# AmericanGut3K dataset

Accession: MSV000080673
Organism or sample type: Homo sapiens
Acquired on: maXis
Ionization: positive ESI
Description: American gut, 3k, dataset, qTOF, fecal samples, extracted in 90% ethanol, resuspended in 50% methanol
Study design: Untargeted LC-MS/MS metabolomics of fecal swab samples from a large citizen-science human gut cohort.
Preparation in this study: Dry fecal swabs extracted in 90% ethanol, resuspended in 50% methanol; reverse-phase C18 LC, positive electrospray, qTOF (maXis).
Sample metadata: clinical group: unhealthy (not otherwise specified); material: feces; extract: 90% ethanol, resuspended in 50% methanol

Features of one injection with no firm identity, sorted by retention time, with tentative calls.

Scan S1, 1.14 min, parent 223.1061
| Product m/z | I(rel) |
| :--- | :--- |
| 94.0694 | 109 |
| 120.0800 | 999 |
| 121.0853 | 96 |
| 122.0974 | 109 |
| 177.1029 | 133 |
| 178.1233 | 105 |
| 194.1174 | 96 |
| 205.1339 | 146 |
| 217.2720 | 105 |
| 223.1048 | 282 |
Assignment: Likely formula C11H14N2O3 ([M+H]+, ion C11H15N2O3+). A better scan would help confirm this. Confidence 0.81.
Annotated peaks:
- m/z 223.1048 C11H15N2O3+ precursor
- m/z 120.0800 C8H10N+ loss of C3H5NO3

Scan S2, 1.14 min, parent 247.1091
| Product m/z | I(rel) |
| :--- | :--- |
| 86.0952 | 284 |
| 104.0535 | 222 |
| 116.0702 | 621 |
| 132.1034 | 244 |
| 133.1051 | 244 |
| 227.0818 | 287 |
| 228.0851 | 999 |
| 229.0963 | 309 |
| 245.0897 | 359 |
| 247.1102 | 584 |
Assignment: Fragments with one fitting formula: 116.0702 C5H10NO2+.

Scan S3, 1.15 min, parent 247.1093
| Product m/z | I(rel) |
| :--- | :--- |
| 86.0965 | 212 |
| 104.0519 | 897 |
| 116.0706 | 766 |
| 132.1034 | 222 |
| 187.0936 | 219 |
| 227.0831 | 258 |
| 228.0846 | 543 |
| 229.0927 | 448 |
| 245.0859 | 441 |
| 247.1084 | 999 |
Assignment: Ion formula probably C10H19N2O3S+. A better scan would help confirm this.

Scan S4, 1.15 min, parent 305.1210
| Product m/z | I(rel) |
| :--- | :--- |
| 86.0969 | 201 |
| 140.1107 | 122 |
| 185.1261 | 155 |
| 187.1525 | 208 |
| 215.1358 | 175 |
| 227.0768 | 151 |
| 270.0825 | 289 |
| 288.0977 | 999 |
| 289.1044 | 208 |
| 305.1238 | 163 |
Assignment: Mass differences fit H2O + NH3 to 270.0825. Fragments with one fitting formula: 86.0969 C5H12N+. Often a marker: 86.0969 (leucine or isoleucine immonium); isomers are possible.

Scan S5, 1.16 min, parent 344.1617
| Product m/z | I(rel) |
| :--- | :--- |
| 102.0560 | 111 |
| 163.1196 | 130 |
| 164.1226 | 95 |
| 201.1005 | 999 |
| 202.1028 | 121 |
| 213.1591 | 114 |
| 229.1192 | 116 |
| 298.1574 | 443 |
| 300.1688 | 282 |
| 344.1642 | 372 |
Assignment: Ion formula probably C18H22N3O4+. A better scan would help confirm this.

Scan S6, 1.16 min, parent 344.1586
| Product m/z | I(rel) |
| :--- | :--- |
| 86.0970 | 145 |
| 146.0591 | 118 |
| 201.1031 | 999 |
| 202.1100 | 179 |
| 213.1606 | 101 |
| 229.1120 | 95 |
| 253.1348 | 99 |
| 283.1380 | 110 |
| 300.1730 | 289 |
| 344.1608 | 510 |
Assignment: Ion formula probably C18H22N3O4+. A better scan would help confirm this.

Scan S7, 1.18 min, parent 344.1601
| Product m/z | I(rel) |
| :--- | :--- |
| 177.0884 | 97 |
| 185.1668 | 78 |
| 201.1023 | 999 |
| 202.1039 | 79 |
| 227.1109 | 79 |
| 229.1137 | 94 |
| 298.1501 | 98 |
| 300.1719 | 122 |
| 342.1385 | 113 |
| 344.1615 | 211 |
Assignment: Likely formula C18H21N3O4 ([M+H]+, ion C18H22N3O4+). Confidence 0.82.
Annotated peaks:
- m/z 344.1615 C18H22N3O4+ precursor
- m/z 201.1023 C12H13N2O+ loss of C6H9NO3

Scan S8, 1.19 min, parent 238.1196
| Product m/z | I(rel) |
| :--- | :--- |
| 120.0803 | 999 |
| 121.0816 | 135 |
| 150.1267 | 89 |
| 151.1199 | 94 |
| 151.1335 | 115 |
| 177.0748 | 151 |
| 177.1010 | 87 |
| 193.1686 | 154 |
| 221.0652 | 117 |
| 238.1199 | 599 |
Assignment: Fragments with one fitting formula: 150.1267 C10H16N+, 120.0803 C8H10N+. Often a marker: 120.0803 (phenylalanine immonium); isomers are possible.

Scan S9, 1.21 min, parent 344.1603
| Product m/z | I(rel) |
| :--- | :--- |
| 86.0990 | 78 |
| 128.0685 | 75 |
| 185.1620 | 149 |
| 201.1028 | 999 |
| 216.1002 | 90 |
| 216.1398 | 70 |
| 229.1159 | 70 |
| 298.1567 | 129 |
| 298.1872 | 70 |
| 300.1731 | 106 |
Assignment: Ion formula probably C18H22N3O4+.

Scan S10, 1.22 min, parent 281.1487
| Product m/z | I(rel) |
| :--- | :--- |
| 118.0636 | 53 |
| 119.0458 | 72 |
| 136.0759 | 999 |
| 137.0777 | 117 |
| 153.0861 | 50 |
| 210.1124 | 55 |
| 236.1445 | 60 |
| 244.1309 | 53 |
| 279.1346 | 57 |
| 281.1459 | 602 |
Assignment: Fragments with one fitting formula: 136.0759 C8H10NO+. Often a marker: 136.0759 (tyrosine immonium); isomers are possible. Formula candidates: C14H21N2O4+ (35% of fragment height). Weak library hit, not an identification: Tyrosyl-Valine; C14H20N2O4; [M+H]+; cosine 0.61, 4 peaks.

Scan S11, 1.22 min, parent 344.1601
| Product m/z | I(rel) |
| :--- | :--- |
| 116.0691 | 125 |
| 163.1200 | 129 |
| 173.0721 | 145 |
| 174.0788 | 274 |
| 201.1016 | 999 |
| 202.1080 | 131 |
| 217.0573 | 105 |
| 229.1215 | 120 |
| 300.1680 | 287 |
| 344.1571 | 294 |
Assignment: Likely formula C18H21N3O4 ([M+H]+, ion C18H22N3O4+). Confidence 0.83.
Annotated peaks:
- m/z 344.1571 C18H22N3O4+ precursor
- m/z 229.1215 C15H17O2+ loss of C3H5N3O2
- m/z 201.1016 C12H13N2O+ loss of C6H9NO3
- m/z 174.0788 C10H10N2O+•

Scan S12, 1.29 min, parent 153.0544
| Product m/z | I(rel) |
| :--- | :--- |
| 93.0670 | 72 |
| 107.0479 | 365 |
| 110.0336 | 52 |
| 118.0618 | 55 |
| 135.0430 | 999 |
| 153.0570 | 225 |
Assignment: Ion formula probably C8H9O3+. The call may need more than this one scan. Confidence 0.78.
Annotated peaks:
- m/z 135.0430 C8H7O2+ loss of H2O
- m/z 107.0479 C7H7O+ loss of CH2O2
Structure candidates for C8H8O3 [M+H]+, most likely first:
- 10% 2,4'-dihydroxyacetophenone, O=C(CO)c1ccc(O)cc1
- 3% 2',4'-dihydroxyacetophenone, CC(=O)c1ccc(O)cc1O
- 87% something else

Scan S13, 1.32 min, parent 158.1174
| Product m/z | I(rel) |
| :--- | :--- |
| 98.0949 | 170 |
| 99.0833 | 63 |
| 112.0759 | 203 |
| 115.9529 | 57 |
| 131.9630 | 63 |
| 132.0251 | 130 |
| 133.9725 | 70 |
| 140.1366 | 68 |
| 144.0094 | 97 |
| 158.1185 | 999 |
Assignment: Likely formula C8H15NO2 ([M+H]+, ion C8H16NO2+).

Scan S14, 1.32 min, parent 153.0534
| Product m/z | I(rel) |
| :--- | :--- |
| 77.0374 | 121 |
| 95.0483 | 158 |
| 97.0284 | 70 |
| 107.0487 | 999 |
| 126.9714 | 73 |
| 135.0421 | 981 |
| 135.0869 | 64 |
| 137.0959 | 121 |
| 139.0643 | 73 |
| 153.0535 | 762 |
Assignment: Mass differences fit H2O to 135.0421, CH2O2 to 107.0487. Fragments with one fitting formula: 97.0284 C5H5O2+.

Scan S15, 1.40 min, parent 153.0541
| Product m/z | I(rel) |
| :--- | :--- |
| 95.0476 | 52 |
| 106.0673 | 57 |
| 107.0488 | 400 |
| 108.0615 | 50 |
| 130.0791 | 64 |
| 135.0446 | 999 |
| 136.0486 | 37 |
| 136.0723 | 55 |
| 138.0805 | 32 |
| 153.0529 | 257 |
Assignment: Ion formula probably C8H9O3+. The call may need more than this one scan. Confidence 0.65.
Annotated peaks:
- m/z 153.0529 C8H9O3+ precursor
- m/z 135.0446 C8H7O2+ loss of H2O
- m/z 107.0488 C7H7O+ loss of CH2O2

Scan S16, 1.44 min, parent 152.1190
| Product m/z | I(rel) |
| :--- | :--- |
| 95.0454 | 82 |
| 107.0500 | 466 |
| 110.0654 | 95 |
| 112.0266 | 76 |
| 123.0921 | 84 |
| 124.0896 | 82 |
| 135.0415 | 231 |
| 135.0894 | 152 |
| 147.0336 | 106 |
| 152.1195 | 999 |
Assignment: Fragments with one fitting formula: 123.0921 C7H11N2+.

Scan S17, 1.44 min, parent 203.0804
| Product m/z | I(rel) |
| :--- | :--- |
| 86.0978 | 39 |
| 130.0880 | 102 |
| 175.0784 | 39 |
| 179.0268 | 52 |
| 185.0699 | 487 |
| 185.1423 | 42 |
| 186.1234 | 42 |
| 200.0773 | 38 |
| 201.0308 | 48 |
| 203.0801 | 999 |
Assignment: Mass differences fit H2O to 185.0699. Formula candidates: C11H11N2O2+ (22% of fragment height). The first would be C11H10N2O2 as [M+H]+.

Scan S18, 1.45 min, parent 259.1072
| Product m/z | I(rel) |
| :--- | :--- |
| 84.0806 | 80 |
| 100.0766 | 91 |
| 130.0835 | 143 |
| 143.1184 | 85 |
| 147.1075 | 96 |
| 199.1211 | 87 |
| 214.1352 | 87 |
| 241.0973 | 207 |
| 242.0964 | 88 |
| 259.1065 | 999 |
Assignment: Ion formula probably C14H15N2O3+.

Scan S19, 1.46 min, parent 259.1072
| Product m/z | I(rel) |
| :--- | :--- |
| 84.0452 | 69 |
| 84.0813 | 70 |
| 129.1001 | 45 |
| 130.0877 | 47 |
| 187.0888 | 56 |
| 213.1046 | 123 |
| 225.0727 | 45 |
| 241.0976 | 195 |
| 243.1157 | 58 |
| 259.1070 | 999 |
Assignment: Likely formula C14H14N2O3 ([M+H]+, ion C14H15N2O3+).

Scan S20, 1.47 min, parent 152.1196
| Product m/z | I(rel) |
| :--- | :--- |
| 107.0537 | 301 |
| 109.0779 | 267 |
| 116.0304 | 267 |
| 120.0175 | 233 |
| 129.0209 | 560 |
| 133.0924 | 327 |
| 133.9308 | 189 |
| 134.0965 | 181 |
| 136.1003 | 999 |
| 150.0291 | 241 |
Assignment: Unknown.

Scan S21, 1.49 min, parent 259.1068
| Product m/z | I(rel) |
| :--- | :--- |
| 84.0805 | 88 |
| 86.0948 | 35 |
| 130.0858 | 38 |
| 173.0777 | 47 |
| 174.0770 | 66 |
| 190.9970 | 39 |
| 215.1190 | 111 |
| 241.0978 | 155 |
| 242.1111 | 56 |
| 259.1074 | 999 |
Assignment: Ion formula probably C14H15N2O3+. A better scan would help confirm this.

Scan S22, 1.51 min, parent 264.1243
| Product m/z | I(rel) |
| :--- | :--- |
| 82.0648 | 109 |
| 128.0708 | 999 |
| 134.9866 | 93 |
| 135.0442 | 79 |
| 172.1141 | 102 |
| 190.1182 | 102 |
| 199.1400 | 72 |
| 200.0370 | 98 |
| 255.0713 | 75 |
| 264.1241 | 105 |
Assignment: Likely formula C14H17NO4 ([M+H]+, ion C14H18NO4+). A better scan would help confirm this. Confidence 0.72.
Annotated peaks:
- m/z 264.1241 C14H18NO4+ precursor
- m/z 135.0442 C8H7O2+ loss of C6H11NO2
- m/z 128.0708 C6H10NO2+ loss of C8H8O2
- m/z 82.0648 C5H8N+ loss of C9H10O4

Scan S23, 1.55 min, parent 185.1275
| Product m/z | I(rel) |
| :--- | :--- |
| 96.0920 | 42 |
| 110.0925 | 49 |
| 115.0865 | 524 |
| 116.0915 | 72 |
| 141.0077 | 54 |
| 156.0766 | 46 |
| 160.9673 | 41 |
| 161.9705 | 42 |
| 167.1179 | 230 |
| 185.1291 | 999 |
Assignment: Likely formula C9H16N2O2 ([M+H]+, ion C9H17N2O2+). A better scan would help confirm this. Confidence 0.82.
Annotated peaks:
- m/z 185.1291 C9H17N2O2+ precursor
- m/z 167.1179 C9H15N2O+ loss of H2O
- m/z 115.0865 C5H11N2O+ loss of C4H6O

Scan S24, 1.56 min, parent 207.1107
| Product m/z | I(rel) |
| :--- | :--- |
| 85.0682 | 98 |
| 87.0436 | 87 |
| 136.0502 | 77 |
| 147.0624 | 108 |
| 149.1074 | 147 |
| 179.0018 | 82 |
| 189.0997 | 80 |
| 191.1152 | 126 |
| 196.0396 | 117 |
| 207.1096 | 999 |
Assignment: The ion is C9H16N2NaO2+. Another ion of the same compound would help confirm this.

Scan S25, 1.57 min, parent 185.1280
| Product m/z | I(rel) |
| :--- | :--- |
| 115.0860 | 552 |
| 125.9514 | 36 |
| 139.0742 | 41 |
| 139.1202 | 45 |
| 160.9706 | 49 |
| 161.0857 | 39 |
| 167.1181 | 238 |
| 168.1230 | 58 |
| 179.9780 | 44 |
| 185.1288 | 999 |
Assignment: Likely formula C9H16N2O2 ([M+H]+, ion C9H17N2O2+). Confidence 0.88.
Annotated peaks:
- m/z 185.1288 C9H17N2O2+ precursor
- m/z 167.1181 C9H15N2O+ loss of H2O
- m/z 139.0742 C8H11O2+ loss of CH6N2
- m/z 115.0860 C5H11N2O+ loss of C4H6O

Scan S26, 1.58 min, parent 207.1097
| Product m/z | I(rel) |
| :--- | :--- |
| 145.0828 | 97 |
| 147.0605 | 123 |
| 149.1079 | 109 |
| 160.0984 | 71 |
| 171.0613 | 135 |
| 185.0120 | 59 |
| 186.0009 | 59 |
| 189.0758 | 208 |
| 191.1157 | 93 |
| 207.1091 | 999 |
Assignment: Ion formula probably C9H16N2NaO2+. Another ion of the same compound would help confirm this.

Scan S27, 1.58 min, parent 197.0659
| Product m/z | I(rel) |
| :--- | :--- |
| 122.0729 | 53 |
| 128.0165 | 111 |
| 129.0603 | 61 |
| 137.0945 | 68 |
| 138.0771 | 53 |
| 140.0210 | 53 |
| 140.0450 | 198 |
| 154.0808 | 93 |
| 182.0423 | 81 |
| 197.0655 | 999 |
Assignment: The ion is C7H9N4O3+. A better scan would help confirm this.

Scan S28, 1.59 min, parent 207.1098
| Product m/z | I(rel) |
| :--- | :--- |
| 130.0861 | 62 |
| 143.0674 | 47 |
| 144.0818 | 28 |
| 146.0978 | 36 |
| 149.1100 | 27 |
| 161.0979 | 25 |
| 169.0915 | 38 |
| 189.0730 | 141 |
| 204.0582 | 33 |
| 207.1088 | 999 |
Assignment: The ion is C9H16N2NaO2+. Another ion of the same compound would help confirm this.

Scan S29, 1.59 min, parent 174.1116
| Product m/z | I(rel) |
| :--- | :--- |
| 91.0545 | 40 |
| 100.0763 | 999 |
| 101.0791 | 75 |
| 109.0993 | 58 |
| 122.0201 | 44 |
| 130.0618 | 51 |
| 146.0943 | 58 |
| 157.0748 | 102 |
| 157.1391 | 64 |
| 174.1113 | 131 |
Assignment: Likely formula C8H15NO3 ([M+H]+, ion C8H16NO3+). A better scan would help confirm this. Confidence 0.73.
Annotated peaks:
- m/z 174.1113 C8H16NO3+ precursor
- m/z 100.0763 C5H10NO+ loss of C3H6O2
- m/z 91.0545 C7H7+ loss of CH9NO3

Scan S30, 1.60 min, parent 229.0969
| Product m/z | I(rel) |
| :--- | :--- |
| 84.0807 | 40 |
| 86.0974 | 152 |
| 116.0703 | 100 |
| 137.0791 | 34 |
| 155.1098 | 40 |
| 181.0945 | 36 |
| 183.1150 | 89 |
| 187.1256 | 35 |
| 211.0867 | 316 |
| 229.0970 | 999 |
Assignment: Likely formula C13H12N2O2 ([M+H]+, ion C13H13N2O2+).

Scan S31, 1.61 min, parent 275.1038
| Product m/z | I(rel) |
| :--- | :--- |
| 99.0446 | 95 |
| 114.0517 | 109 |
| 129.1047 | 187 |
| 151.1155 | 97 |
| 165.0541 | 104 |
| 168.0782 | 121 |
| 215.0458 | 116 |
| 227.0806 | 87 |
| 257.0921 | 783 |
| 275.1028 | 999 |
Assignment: Mass differences fit H2O to 257.0921. Fragments with one fitting formula: 99.0446 C5H7O2+.

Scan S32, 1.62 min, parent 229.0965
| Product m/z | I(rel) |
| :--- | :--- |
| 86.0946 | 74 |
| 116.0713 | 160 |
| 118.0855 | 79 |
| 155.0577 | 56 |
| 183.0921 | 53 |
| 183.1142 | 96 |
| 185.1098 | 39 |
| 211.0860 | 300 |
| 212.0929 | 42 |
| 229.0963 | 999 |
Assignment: Ion formula probably C13H13N2O2+.

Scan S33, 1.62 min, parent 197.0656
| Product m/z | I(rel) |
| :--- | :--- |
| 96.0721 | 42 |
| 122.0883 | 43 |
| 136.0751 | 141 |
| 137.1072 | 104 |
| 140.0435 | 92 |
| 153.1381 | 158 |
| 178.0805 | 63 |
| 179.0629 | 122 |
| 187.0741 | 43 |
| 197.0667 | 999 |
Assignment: The ion is C7H9N4O3+. A better scan would help confirm this.

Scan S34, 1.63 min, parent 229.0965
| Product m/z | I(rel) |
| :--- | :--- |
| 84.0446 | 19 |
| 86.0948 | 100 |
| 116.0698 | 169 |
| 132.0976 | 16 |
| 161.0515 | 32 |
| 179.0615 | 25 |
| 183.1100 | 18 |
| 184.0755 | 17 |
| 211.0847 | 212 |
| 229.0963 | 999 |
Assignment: Ion formula probably C13H13N2O2+.
